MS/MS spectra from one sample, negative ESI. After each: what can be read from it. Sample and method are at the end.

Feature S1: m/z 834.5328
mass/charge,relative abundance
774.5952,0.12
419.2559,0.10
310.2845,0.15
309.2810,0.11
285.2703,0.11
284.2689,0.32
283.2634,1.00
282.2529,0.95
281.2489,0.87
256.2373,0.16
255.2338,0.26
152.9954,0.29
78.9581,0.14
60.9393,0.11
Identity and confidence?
Best ion formula, uncertain: C46H77NO10P-. The spectrum may be mixed. Retention 682 s.

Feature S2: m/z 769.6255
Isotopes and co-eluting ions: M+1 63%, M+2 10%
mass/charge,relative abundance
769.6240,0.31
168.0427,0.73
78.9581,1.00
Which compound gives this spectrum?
Best ion formula, uncertain: C44H86N2O6P-. Retention 684 s.

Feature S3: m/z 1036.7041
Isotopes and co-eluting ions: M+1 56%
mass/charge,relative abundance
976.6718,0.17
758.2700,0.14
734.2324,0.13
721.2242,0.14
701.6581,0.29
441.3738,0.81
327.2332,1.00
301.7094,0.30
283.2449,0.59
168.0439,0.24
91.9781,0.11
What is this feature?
Probably PC 52:11, C60H98NO8P, as [M+HCOO]-. Retention 687 s.
Assigned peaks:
- 168.0439 C4H11NO4P-
- 283.2449 C21H31-
- 441.3738 C30H49O2-
- 701.6581 C43H90O4P-

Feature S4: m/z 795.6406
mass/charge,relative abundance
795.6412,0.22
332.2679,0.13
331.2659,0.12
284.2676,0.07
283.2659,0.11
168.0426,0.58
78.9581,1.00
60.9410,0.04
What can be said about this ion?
Best ion formula, uncertain: C46H88N2O6P-. This ion alone may not settle the call. The spectrum may be mixed. Retention 687 s.

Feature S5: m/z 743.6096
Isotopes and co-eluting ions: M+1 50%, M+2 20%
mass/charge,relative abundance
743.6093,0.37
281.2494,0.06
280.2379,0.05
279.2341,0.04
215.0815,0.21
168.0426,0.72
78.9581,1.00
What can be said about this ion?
Best ion formula, uncertain: C42H84N2O6P-. This ion alone may not settle the call. Retention 688 s.

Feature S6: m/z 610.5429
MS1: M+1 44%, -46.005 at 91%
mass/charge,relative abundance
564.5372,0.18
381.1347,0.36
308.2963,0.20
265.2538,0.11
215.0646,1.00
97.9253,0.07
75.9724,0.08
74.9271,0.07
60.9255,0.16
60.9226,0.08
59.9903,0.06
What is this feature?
Best ion formula, uncertain: C37H72NO5-. Some main peaks are unassigned, so the spectrum may be mixed. Retention 688 s.

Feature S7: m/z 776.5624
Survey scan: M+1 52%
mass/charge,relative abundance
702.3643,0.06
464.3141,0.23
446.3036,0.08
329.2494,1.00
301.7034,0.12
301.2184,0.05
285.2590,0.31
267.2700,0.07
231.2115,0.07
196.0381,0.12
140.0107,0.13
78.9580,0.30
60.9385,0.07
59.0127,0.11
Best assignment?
Best ion formula, uncertain: C45H79NO7P-. The call may need more than this one scan. Retention 689 s.
Assigned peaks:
- 196.0381 C5H11NO5P-
- 267.2700 C18H35O-
- 285.2590 C21H33-
- 301.2184 C20H29O2-
- 329.2494 C22H33O2-

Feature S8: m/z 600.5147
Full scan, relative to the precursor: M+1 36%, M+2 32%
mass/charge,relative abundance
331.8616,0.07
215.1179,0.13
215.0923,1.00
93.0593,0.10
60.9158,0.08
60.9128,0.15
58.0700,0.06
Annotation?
The ion is C36H71ClNO3-. This ion alone may not settle the call. Some main peaks are unassigned, so the spectrum may be mixed. Retention 691 s.

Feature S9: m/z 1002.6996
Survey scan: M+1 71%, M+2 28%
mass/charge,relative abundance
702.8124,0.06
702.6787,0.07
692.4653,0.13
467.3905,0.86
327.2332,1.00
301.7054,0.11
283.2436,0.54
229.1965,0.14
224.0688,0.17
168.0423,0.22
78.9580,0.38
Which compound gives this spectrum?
Best ion formula, uncertain: C61H97NO8P-. This ion alone may not settle the call. Retention 692 s.
Assigned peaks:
- 229.1965 C17H25-
- 283.2436 C21H31-
- 702.6787 C46H88NO3-

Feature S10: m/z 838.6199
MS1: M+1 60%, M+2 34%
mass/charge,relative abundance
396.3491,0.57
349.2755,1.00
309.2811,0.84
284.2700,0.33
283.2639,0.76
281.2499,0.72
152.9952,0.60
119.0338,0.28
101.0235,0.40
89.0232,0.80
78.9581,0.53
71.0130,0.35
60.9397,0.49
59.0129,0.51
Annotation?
Best ion formula, uncertain: C44H89NO11P-. This ion alone may not settle the call. Retention 694 s.

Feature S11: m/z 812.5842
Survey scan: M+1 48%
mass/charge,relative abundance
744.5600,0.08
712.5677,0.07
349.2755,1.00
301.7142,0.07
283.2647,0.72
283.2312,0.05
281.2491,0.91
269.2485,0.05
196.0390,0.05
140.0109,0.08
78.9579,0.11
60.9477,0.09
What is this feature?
Likely formula C45H84NO9P ([M-H]-, ion C45H83NO9P-). Retention 696 s.
Assigned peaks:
- 196.0390 C5H11NO5P-
- 269.2485 C17H33O2-
- 281.2491 C18H33O2-
- 283.2647 C18H35O2-
- 349.2755 C22H37O3-
- 712.5677 C41H79NO6P-
- 744.5600 C41H79NO8P- loss of C4H4O
Chance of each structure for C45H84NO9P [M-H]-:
- CCCCCCCCCCCCCCCCCC(=O)OCC(COP(=O)(O)OCCN)OC(=O)CCCCCCCCCCc1oc(CCCCC)c(C)c1C (in silico): 17%
- other: 83%

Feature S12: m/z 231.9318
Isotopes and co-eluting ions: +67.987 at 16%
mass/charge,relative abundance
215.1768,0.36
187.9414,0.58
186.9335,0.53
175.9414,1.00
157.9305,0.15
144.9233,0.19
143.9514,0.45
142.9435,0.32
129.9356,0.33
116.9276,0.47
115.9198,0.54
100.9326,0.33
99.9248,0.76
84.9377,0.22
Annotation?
Reads as inorganic or metal-containing ion. Retention 697 s.

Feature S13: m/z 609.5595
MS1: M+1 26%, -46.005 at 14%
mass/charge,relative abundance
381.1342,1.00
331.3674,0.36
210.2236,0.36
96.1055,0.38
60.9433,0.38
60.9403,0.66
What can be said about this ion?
Best ion formula, uncertain: C37H73N2O4-. This ion alone may not settle the call. Retention 698 s.

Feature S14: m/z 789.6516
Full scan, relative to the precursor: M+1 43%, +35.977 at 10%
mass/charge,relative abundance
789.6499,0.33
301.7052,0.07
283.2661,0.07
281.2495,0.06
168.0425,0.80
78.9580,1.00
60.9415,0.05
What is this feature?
Best ion formula, uncertain: C44H90N2O7P-. This ion alone may not settle the call. Retention 699 s.

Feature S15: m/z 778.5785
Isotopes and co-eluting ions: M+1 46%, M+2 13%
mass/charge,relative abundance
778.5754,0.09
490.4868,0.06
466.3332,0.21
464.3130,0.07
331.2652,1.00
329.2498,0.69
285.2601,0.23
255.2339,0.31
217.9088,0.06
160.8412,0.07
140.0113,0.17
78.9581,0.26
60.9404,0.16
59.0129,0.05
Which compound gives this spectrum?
Probably PE O-40:5, C45H82NO7P, as [M-H]-. This scan alone may not settle the call. Retention 700 s.
Assigned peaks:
- 140.0113 C6H4O4-•
- 255.2339 C16H31O2-
- 285.2601 C21H33-
- 329.2498 C22H33O2-
- 331.2652 C22H35O2-
- 466.3332 C23H49NO6P-
- 778.5754 C45H81NO7P- precursor

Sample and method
Sample origin: Danio rerio
MS platform: Thermo Q Exactive HF-X Orbitrap
Preparation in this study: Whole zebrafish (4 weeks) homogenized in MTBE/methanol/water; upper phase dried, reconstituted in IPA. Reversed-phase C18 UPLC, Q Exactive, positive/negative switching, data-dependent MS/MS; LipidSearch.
Genotype: wild type
Method: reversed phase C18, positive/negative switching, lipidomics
Time: 4 weeks
Material: muscle
This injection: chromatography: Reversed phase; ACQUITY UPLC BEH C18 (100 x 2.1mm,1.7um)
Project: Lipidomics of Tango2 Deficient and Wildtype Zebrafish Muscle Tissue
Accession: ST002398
